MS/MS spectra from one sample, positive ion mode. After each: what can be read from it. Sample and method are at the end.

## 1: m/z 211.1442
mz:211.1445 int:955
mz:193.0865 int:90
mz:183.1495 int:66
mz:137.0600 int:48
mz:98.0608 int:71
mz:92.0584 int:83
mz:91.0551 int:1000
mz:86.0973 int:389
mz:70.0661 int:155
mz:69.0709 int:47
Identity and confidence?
Tentatively Cyclo(proline-leucine), CC(C)CC1NC(=O)C2CCCN2C1=O or a related isomer (C11H18N2O2, [M+H]+). RT 4.6 min.
Peaks: m/z 69.0709 C5H9+; m/z 70.0661 C4H8N+; m/z 86.0973 C5H12N+; m/z 91.0551 C7H7+; m/z 98.0608 C5H8NO+; m/z 137.0600 C8H9O2+; m/z 183.1495 C10H19N2O+; m/z 211.1445 C11H19N2O2+ (precursor)
Structure candidates for C11H18N2O2 [M+H]+, most likely first: Cyclo(proline-leucine), CC(C)CC1NC(=O)C2CCCN2C1=O, p=0.12; other, p=0.88

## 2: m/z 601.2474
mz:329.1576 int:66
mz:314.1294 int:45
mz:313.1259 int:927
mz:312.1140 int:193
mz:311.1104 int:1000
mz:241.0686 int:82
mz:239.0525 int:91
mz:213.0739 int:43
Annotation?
Tentative formulas, best first: C26H42NaO14+ (score 0.13, explains 100%). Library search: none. RT 4.6 min.

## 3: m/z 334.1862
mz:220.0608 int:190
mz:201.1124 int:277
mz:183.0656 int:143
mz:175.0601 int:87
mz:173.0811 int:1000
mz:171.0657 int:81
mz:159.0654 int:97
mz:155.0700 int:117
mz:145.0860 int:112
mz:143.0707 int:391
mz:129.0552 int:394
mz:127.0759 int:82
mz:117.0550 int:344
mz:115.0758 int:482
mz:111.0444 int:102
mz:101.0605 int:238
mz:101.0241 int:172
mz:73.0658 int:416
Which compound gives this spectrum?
Ion formula probably C15H28NO7+. RT 4.6 min.
Peaks: m/z 73.0658 C4H9O+; m/z 101.0241 C4H5O3+; m/z 101.0605 C5H9O2+; m/z 111.0444 C6H7O2+; m/z 115.0758 C6H11O2+; m/z 117.0550 C5H9O3+; m/z 127.0759 C7H11O2+; m/z 129.0552 C6H9O3+; m/z 145.0860 C7H13O3+; m/z 155.0700 C8H11O3+; m/z 159.0654 C7H11O4+; m/z 171.0657 C8H11O4+; m/z 173.0811 C8H13O4+; m/z 175.0601 C7H11O5+; m/z 183.0656 C9H11O4+; m/z 201.1124 C10H17O4+

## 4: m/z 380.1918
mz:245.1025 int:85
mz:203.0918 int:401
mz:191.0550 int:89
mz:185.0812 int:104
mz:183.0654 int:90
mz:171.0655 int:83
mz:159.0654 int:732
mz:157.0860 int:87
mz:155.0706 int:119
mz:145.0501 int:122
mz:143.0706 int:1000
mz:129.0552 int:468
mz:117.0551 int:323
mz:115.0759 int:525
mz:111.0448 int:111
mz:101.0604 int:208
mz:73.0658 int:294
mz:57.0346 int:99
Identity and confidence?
Ion C16H30NO9+, likely [M+NH4]+ of C16H26O9; structure open. RT 4.6 min.
Peaks: m/z 57.0346 C3H5O+; m/z 73.0658 C4H9O+; m/z 101.0604 C5H9O2+; m/z 111.0448 C6H7O2+; m/z 115.0759 C6H11O2+; m/z 117.0551 C5H9O3+; m/z 129.0552 C6H9O3+; m/z 145.0501 C6H9O4+; m/z 155.0706 C8H11O3+; m/z 157.0860 C8H13O3+; m/z 159.0654 C7H11O4+; m/z 171.0655 C8H11O4+; m/z 183.0654 C9H11O4+; m/z 185.0812 C9H13O4+; m/z 191.0550 C7H11O6+; m/z 203.0918 C9H15O5+; m/z 245.1025 C11H17O6+

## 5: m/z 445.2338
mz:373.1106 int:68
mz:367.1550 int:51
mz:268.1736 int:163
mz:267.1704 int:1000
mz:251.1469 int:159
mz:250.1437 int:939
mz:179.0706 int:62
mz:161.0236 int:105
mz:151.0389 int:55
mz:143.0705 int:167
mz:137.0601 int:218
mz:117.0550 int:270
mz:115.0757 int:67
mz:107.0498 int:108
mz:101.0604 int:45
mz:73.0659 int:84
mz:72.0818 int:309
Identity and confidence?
[M+H]+ of C24H32N2O6; best candidate, uncertain: JBIR-94, COc1cc(CCC(=O)NCCCCNC(=O)CCc2ccc(O)c(OC)c2)ccc1O. RT 4.6 min.
Peaks: m/z 72.0818 C4H10N+; m/z 73.0659 C4H9O+; m/z 101.0604 C5H9O2+; m/z 107.0498 C7H7O+; m/z 115.0757 C6H11O2+; m/z 117.0550 C5H9O3+; m/z 137.0601 C8H9O2+; m/z 151.0389 C8H7O3+; m/z 161.0236 C9H5O3+; m/z 179.0706 C10H11O3+; m/z 250.1437 C14H20NO3+; m/z 267.1704 C14H23N2O3+; m/z 367.1550 C22H23O5+
Structure candidates for C24H32N2O6 [M+H]+, most likely first: JBIR-94, COc1cc(CCC(=O)NCCCCNC(=O)CCc2ccc(O)c(OC)c2)ccc1O, p=0.65; other, p=0.35

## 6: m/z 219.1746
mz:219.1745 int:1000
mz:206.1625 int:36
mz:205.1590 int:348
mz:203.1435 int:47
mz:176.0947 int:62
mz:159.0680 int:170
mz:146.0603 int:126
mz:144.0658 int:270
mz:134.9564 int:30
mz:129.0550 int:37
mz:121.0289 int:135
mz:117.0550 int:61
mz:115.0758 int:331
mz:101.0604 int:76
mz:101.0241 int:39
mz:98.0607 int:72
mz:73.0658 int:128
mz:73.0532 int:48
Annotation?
Ion formula probably C15H23O+. This scan alone may not settle the call. RT 4.6 min.

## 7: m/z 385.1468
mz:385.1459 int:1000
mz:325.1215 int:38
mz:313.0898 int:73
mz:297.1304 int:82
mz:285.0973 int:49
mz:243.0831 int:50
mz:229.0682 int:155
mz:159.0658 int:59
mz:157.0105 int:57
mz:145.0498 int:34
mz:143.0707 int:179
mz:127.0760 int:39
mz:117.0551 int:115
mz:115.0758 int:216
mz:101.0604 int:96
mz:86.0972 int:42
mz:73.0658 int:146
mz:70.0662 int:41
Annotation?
Small ions: 117.0551 C5H9O3+, 86.0972 C5H12N+, 73.0658 C4H9O+, 70.0662 C4H8N+. No formula scored well. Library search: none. RT 4.6 min.

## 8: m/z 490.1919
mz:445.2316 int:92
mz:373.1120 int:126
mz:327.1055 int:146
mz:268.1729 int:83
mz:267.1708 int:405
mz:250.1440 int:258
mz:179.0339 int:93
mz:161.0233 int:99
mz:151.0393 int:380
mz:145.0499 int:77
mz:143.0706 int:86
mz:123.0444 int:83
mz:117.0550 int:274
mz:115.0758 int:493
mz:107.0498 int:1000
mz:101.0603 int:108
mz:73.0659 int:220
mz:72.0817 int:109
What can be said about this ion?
Ion formula probably C21H32NO12+. RT 4.6 min.
Peaks: m/z 73.0659 C4H9O+; m/z 101.0603 C5H9O2+; m/z 107.0498 C7H7O+; m/z 115.0758 C6H11O2+; m/z 117.0550 C5H9O3+; m/z 123.0444 C7H7O2+; m/z 145.0499 C6H9O4+; m/z 151.0393 C8H7O3+; m/z 161.0233 C9H5O3+; m/z 179.0339 C9H7O4+; m/z 250.1440 C14H20NO3+; m/z 373.1120 C16H21O10+

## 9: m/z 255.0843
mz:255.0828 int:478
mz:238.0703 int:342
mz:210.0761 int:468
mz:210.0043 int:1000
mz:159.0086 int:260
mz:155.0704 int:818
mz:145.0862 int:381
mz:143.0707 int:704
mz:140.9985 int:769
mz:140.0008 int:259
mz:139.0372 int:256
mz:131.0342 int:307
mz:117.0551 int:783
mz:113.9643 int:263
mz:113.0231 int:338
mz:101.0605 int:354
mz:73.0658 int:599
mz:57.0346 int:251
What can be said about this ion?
Small ions: 117.0551 C5H9O3+, 113.0231 C5H5O3+, 101.0605 C5H9O2+, 73.0658 C4H9O+, 57.0346 C3H5O+. No formula scored well. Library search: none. RT 4.6 min.

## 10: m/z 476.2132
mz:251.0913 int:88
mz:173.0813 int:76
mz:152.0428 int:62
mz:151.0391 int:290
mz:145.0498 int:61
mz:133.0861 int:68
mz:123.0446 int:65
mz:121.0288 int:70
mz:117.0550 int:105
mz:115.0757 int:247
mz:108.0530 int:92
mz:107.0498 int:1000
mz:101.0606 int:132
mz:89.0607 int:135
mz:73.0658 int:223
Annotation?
Ion formula probably C21H34NO11+. RT 4.6 min.
Peaks: m/z 73.0658 C4H9O+; m/z 89.0607 C4H9O2+; m/z 101.0606 C5H9O2+; m/z 107.0498 C7H7O+; m/z 115.0757 C6H11O2+; m/z 117.0550 C5H9O3+; m/z 121.0288 C7H5O2+; m/z 123.0446 C7H7O2+; m/z 133.0861 C6H13O3+; m/z 145.0498 C6H9O4+; m/z 151.0391 C8H7O3+; m/z 173.0813 C8H13O4+; m/z 251.0913 C13H15O5+

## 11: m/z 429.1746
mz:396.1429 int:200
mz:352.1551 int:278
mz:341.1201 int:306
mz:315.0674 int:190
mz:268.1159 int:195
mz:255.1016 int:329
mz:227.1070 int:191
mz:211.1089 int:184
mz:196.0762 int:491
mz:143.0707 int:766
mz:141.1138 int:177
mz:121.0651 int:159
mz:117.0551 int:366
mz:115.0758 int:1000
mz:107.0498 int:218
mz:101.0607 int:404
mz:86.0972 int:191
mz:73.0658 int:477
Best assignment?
Small ions: 117.0551 C5H9O3+, 101.0607 C5H9O2+, 86.0972 C5H12N+, 73.0658 C4H9O+. Tentative formulas, best first: C14H30N4O9P+ (score 0.08, explains 91%). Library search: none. RT 4.7 min.

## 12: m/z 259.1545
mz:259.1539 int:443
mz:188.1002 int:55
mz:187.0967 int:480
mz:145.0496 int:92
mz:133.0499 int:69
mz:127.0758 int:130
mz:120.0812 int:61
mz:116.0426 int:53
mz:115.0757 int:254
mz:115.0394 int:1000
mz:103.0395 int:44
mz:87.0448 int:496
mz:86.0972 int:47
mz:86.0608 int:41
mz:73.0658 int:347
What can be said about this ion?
Tentative formulas, best first: C13H23O5+ (score 0.67, explains 79%). Top candidate: [M+H]+ of C13H22O5. If C13H23O5+: main product ions: 187.0967 C9H15O4+, 145.0496 C6H9O4+, 133.0499 C5H9O4+, 127.0758 C7H11O2+, 115.0757 C6H11O2+, 115.0394 C5H7O3+, 103.0395 C4H7O3+, 87.0448 C4H7O2+, 73.0658 C4H9O+. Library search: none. RT 4.7 min.

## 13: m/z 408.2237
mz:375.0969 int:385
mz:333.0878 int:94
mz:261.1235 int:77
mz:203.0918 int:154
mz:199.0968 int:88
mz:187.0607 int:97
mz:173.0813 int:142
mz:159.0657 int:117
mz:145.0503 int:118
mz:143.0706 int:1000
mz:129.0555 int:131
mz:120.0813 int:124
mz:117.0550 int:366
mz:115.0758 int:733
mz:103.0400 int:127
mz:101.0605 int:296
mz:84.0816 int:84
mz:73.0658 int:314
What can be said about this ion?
Small ions: 129.0555 C6H9O3+, 120.0813 C8H10N+, 117.0550 C5H9O3+, 103.0400 C4H7O3+, 101.0605 C5H9O2+, 84.0816 C5H10N+, 73.0658 C4H9O+. No formula scored well. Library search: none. RT 4.7 min.

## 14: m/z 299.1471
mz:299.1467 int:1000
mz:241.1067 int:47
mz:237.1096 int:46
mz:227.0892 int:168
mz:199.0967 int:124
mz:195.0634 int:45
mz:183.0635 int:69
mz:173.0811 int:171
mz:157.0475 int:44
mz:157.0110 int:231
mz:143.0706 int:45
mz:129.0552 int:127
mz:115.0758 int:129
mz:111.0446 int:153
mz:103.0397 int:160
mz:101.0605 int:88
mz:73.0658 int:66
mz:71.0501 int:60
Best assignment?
Small ions: 103.0397 C4H7O3+, 101.0605 C5H9O2+, 73.0658 C4H9O+, 71.0501 C4H7O+. No formula scored well. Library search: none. RT 4.7 min.

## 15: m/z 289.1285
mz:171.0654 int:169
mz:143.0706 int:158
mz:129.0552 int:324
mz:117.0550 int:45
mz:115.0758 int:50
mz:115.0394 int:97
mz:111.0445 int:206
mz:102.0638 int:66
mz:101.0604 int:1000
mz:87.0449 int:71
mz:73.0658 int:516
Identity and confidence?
Tentative formulas, best first: C13H21O7+ (score 0.81, explains 82%). Top candidate: [M+H]+ of C13H20O7. If C13H21O7+: peaks explained: 171.0654 C8H11O4+, 129.0552 C6H9O3+, 117.0550 C5H9O3+, 115.0758 C6H11O2+, 115.0394 C5H7O3+, 111.0445 C6H7O2+, 101.0604 C5H9O2+, 87.0449 C4H7O2+, 73.0658 C4H9O+. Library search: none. RT 4.7 min.

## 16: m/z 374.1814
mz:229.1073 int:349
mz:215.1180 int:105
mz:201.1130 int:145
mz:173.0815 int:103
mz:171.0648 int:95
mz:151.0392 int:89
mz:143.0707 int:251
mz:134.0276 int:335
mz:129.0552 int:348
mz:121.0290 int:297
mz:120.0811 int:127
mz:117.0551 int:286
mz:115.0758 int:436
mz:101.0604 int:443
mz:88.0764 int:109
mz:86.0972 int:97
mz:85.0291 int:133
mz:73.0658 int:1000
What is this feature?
Tentative formulas, best first: C17H28NO8+ (score 0.68, explains 90%). If C17H28NO8+: peaks explained: 229.1073 C11H17O5+, 201.1130 C10H17O4+, 173.0815 C8H13O4+, 171.0648 C8H11O4+, 151.0392 C8H7O3+, 129.0552 C6H9O3+, 121.0290 C7H5O2+, 117.0551 C5H9O3+, 115.0758 C6H11O2+, 101.0604 C5H9O2+, 85.0291 C4H5O2+, 73.0658 C4H9O+. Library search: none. RT 4.7 min.

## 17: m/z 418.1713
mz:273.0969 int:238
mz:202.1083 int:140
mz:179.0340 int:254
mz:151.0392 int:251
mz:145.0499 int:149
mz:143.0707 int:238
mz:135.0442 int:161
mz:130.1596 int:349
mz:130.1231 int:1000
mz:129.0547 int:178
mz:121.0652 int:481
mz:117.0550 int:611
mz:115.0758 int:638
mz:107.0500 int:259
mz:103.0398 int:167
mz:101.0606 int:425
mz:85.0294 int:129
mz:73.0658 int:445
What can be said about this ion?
Ion formula probably C18H28NO10+. RT 4.7 min.
Peaks: m/z 73.0658 C4H9O+; m/z 85.0294 C4H5O2+; m/z 101.0606 C5H9O2+; m/z 103.0398 C4H7O3+; m/z 107.0500 C7H7O+; m/z 115.0758 C6H11O2+; m/z 117.0550 C5H9O3+; m/z 121.0652 C8H9O+; m/z 129.0547 C6H9O3+; m/z 135.0442 C8H7O2+; m/z 145.0499 C6H9O4+; m/z 151.0392 C8H7O3+; m/z 179.0340 C9H7O4+; m/z 202.1083 C9H16NO4+; m/z 273.0969 C12H17O7+

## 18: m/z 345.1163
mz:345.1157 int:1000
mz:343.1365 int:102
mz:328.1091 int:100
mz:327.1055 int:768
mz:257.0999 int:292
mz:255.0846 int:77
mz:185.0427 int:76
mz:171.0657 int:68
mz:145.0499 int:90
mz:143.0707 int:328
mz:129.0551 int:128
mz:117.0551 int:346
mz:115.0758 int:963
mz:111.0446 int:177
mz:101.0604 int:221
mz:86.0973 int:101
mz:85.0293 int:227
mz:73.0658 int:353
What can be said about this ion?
Precursor loses H2O to 327.1055. Small ions: 117.0551 C5H9O3+, 101.0604 C5H9O2+, 86.0973 C5H12N+, 85.0293 C4H5O2+, 73.0658 C4H9O+. No formula scored well. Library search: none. RT 4.7 min.

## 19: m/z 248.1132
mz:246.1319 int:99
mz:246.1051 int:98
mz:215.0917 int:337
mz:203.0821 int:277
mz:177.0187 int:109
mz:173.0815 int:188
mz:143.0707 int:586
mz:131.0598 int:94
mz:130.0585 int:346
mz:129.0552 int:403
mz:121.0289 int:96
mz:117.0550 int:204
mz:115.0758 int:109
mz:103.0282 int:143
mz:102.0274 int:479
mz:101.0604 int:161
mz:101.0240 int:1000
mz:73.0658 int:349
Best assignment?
Ion formula probably C10H18NO6+. RT 4.7 min.
Peaks: m/z 73.0658 C4H9O+; m/z 101.0240 C4H5O3+; m/z 101.0604 C5H9O2+; m/z 115.0758 C6H11O2+; m/z 117.0550 C5H9O3+; m/z 121.0289 C7H5O2+; m/z 129.0552 C6H9O3+; m/z 173.0815 C8H13O4+

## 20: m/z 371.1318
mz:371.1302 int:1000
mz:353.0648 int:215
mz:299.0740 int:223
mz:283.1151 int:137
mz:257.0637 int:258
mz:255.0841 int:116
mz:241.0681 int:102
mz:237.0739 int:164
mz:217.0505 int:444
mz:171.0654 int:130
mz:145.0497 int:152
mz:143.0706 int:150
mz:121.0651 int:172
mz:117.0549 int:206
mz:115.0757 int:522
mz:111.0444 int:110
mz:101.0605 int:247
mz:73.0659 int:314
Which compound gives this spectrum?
Small ions: 117.0549 C5H9O3+, 101.0605 C5H9O2+, 73.0659 C4H9O+. No formula scored well. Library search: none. RT 4.7 min.

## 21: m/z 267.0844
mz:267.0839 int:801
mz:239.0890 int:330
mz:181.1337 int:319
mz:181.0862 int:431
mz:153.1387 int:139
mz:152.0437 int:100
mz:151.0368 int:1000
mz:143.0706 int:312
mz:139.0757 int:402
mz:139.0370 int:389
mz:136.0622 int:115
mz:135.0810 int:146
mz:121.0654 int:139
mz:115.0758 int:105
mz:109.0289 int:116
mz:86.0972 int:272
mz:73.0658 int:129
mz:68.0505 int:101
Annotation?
Small ions: 86.0972 C5H12N+, 73.0658 C4H9O+, 68.0505 C4H6N+. No formula scored well. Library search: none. RT 4.8 min.

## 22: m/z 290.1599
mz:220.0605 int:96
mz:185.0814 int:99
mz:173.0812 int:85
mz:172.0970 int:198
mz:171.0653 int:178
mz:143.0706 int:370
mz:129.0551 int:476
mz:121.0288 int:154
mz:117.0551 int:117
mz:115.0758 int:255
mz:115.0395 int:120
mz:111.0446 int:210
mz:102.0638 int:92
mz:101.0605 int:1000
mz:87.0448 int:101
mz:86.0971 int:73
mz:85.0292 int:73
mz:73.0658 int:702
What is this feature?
Ion C13H24NO6+, likely [M+NH4]+ of C13H20O6; structure open. RT 4.8 min.
Peaks: m/z 73.0658 C4H9O+; m/z 85.0292 C4H5O2+; m/z 87.0448 C4H7O2+; m/z 101.0605 C5H9O2+; m/z 111.0446 C6H7O2+; m/z 115.0395 C5H7O3+; m/z 115.0758 C6H11O2+; m/z 117.0551 C5H9O3+; m/z 121.0288 C7H5O2+; m/z 129.0551 C6H9O3+; m/z 171.0653 C8H11O4+; m/z 172.0970 C8H14NO3+; m/z 173.0812 C8H13O4+; m/z 185.0814 C9H13O4+

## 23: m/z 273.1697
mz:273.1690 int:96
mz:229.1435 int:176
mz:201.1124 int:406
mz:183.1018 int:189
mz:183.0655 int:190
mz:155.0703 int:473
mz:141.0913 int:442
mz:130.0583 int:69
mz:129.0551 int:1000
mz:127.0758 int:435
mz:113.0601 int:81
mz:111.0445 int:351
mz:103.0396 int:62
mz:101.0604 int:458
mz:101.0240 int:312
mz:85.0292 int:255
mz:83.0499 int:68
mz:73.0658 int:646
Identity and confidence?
Tentative formulas, best first: C14H25O5+ (score 0.75, explains 93%). Top candidate: [M+H]+ of C14H24O5. If C14H25O5+: fragments: 229.1435 C12H21O4+, 201.1124 C10H17O4+, 183.1018 C10H15O3+, 155.0703 C8H11O3+, 141.0913 C8H13O2+, 129.0551 C6H9O3+, 127.0758 C7H11O2+, 113.0601 C6H9O2+, 111.0445 C6H7O2+, 103.0396 C4H7O3+, 101.0604 C5H9O2+, 101.0240 C4H5O3+, 85.0292 C4H5O2+, 83.0499 C5H7O+, 73.0658 C4H9O+. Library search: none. RT 4.8 min.

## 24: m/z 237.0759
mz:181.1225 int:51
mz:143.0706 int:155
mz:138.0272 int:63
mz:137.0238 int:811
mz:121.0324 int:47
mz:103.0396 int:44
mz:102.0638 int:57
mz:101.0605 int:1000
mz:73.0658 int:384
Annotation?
Ion formula probably C12H13O5+. RT 4.8 min.
Peaks: m/z 73.0658 C4H9O+; m/z 101.0605 C5H9O2+; m/z 103.0396 C4H7O3+; m/z 137.0238 C7H5O3+

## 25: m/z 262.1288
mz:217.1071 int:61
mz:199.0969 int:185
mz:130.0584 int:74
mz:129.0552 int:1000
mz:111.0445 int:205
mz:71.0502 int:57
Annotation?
Ion C11H20NO6+, likely [M+NH4]+ of C11H16O6; structure open. RT 4.8 min.
Peaks: m/z 71.0502 C4H7O+; m/z 111.0445 C6H7O2+; m/z 129.0552 C6H9O3+; m/z 199.0969 C10H15O4+; m/z 217.1071 C10H17O5+

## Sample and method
Species: Fusarium fujikuroi
Acquired on: Q Exactive
Study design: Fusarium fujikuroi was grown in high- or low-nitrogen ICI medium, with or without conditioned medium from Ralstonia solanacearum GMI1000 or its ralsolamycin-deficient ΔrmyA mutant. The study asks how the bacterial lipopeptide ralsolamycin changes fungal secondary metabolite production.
Sample metadata: material: culture extract; treatment: conditioned medium of R. solanacearum ΔrmyA mutant (no ralsolamycin); medium: high-nitrogen ICI medium (60 mM NH4NO3)
Project: Fusarium
MassIVE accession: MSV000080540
